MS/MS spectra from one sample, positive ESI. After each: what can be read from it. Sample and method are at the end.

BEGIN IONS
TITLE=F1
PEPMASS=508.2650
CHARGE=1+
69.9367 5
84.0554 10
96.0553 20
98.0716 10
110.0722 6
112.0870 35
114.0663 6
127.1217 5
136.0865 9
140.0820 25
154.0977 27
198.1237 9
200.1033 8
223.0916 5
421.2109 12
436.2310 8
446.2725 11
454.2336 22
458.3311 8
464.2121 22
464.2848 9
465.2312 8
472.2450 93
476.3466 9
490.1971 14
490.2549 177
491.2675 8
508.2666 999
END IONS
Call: Neutral losses: H2O to 490.2549, 3 H2O to 454.2336. Ranked ion formulas (unconfirmed): C25H38N3O8+ (score 0.83, explains 71%). Top candidate: [M+H]+ of C25H37N3O8. Under C25H38N3O8+: fragment formulas: 490.2549 C25H36N3O7+, 472.2450 C25H34N3O6+, 454.2336 C25H32N3O5+, 200.1033 C8H14N3O3+, 198.1237 C9H16N3O2+, 154.0977 C7H12N3O+, 140.0820 C6H10N3O+, 136.0865 C7H10N3+, 112.0870 C5H10N3+, 98.0716 C4H8N3+, 96.0553 C4H6N3+, 84.0554 C3H6N3+. Retention 420 s.

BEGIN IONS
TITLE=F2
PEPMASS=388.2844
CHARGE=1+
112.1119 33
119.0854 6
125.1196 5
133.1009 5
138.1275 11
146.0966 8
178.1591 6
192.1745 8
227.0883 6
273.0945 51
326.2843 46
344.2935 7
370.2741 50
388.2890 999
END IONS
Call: Neutral losses: H2O to 370.2741, CO2 to 344.2935. By mass alone: 146.0966 C10H12N+, 138.1275 C9H16N+, 133.1009 C10H13+, 119.0854 C9H11+, 112.1119 C7H14N+. Retention 420 s.

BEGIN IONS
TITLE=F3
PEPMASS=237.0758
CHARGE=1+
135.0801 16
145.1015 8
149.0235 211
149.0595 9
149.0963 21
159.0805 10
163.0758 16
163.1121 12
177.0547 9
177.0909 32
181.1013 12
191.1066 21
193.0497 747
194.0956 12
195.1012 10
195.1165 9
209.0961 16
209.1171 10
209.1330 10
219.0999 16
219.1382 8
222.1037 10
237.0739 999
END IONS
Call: Ranked ion formulas (unconfirmed): C12H13O5+ (score 0.90, explains 64%). Top candidate: [M+H]+ of C12H12O5. Under C12H13O5+: assigned ions: 193.0497 C10H9O4+, 149.0235 C8H5O3+. Retention 447 s.

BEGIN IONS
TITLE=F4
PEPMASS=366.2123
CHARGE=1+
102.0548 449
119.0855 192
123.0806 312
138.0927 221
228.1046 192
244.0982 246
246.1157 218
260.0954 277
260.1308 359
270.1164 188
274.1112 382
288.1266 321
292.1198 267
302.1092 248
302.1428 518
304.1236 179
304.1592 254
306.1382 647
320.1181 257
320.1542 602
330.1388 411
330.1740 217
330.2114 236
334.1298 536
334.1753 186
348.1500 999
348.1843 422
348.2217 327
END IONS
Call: By mass alone: 123.0806 C8H11O+, 119.0855 C9H11+, 102.0548 C4H8NO2+. Retention 363 s.

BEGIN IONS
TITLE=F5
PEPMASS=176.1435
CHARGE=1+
120.0809 999 C8H10N+ loss of C4H8
176.1437 402 C12H18N+ (precursor)
END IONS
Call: Composition C12H18N+; not identified further. A better scan would help confirm this. Retention 406 s.

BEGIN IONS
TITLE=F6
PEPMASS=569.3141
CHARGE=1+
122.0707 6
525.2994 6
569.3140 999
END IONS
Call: Composition C24H50NaO13+; not identified further. Another ion of the same compound would help confirm this. Retention 410 s.

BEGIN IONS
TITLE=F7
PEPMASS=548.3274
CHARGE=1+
59.0500 47 C3H7O+
87.0454 40
89.0611 160
96.0822 65
113.1074 69
114.0914 957
115.0960 38
117.0547 639 C5H9O3+
122.0726 38
133.0859 101 C6H13O3+
208.1809 99
209.1651 897
210.1491 74 C12H20NO2+
210.1682 70
226.1915 578
227.1754 58
227.1951 45
228.1594 108 C12H22NO3+
321.2653 178 C20H35NO2+•
322.2491 999 C20H34O3+•
323.2552 116
339.2759 484
340.2840 64 C20H38NO3+
341.2430 70
434.3487 88
435.3334 640
436.3342 88
452.3600 147
END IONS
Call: Ion formula probably C23H50NO13+. Retention 439 s.

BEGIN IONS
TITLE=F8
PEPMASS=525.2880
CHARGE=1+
122.0719 860 C8H10O+•
123.0801 676 C8H11O+
507.2566 999
END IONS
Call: Composition C22H46NaO12+; not identified further. Likely class: Organooxygen compounds. Another ion of the same compound would help confirm this. Retention 371 s.

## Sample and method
Source given for the study: environmental samples
Acquired on: Q Exactive
Study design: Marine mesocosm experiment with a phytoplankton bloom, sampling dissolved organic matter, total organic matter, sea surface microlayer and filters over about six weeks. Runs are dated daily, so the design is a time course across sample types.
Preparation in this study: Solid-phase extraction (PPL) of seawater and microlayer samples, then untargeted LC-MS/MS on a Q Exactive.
Material: total organic matter
Extract: solid-phase extraction (PPL)
Setting: seaspray mesocosm
Project: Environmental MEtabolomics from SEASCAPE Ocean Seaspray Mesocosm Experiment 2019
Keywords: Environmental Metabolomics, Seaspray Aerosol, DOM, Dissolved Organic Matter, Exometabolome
